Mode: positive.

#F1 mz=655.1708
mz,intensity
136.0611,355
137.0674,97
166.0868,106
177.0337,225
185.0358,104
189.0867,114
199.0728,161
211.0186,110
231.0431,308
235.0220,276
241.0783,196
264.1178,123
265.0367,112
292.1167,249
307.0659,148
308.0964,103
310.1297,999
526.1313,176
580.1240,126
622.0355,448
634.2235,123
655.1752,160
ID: Small ions: 166.0868 C9H12NO2+. Observed at 1.1 min.

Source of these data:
Organism or sample type: Mus musculus
Instrument: maXis
Treatment: gavage of Glycocholic acid
Background: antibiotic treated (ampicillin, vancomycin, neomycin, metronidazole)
Extract: methanol-water (7:3)
Health: healthy
Material: liver
Method: C18 reverse phase, ESI positive, maXis Impact HD
Data set: Antibiotic Mice All Tissue
Repository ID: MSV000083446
